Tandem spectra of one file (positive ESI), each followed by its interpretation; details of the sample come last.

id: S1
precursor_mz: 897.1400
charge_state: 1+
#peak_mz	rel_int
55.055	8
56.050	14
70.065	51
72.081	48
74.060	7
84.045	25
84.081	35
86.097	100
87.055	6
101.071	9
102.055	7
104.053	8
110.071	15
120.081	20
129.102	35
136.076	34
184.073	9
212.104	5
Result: Low-mass fragments fit 129.102 C6H13N2O+, 86.097 C5H12N+, 84.081 C5H10N+, 72.081 C4H10N+, 70.065 C4H8N+. Commonly read as 84.081 (lysine or pipecolate immonium), 70.065 (proline immonium), though other structures fit. Elutes at 4.7 min.

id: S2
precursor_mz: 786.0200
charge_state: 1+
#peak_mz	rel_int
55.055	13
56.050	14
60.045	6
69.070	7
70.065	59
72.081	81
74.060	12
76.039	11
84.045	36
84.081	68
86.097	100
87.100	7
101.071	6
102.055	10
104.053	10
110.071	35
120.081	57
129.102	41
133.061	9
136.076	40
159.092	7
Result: Low-mass fragments fit 120.081 C8H10N+, 86.097 C5H12N+, 84.081 C5H10N+, 72.081 C4H10N+, 70.065 C4H8N+. Commonly read as 120.081 (phenylalanine immonium), 86.097 (leucine or isoleucine immonium), 84.081 (lysine or pipecolate immonium), though other structures fit. Elutes at 4.9 min.

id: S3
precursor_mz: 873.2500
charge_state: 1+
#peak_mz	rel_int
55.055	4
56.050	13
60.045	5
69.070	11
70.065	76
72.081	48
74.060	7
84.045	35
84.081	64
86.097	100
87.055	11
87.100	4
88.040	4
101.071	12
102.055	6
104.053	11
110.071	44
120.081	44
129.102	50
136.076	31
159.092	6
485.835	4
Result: Low-mass fragments fit 129.102 C6H13N2O+, 86.097 C5H12N+, 84.081 C5H10N+, 72.081 C4H10N+, 70.065 C4H8N+. Commonly read as 86.097 (leucine or isoleucine immonium), 84.081 (lysine or pipecolate immonium), 70.065 (proline immonium), though other structures fit. Elutes at 4.4 min.

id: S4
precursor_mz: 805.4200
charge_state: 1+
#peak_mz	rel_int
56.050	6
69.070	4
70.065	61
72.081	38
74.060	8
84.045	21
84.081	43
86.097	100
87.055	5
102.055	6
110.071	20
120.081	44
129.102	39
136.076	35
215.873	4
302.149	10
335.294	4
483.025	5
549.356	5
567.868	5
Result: Low-mass fragments fit 129.102 C6H13N2O+, 120.081 C8H10N+, 86.097 C5H12N+, 84.081 C5H10N+, 70.065 C4H8N+. Commonly read as 120.081 (phenylalanine immonium), 86.097 (leucine or isoleucine immonium), 84.081 (lysine or pipecolate immonium), though other structures fit. Elutes at 3.9 min.

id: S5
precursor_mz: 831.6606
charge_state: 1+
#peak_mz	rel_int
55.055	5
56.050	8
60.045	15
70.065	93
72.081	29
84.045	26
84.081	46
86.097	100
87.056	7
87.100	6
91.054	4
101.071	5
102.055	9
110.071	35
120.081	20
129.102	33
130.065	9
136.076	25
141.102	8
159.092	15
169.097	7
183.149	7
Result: Low-mass fragments fit 129.102 C6H13N2O+, 110.071 C5H8N3+, 86.097 C5H12N+, 84.081 C5H10N+, 70.065 C4H8N+. Commonly read as 110.071 (histidine immonium), 86.097 (leucine or isoleucine immonium), 84.081 (lysine or pipecolate immonium), though other structures fit. Elutes at 4.6 min.

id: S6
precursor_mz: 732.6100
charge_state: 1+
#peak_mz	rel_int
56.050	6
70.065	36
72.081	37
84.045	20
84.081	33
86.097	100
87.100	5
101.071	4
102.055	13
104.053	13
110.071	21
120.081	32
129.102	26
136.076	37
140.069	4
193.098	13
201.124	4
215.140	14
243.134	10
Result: Formula candidates: C40H82N3O8+ (91% of fragment height). Low-mass fragments fit 136.076 C8H10NO+, 86.097 C5H12N+, 84.081 C5H10N+, 72.081 C4H10N+, 70.065 C4H8N+. Commonly read as 136.076 (tyrosine immonium), 86.097 (leucine or isoleucine immonium), 84.081 (lysine or pipecolate immonium), though other structures fit. Elutes at 3.8 min.

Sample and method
Species: Mus musculus
MS platform: Q Exactive
Study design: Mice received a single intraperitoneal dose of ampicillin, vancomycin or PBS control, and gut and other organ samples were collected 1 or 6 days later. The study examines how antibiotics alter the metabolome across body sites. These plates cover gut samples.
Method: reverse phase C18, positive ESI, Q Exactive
Extract: methanol-water (1:1)
Material: caecum
Dataset: ABX 3D Mouse Plates 1-16
Keywords: 3DMouse
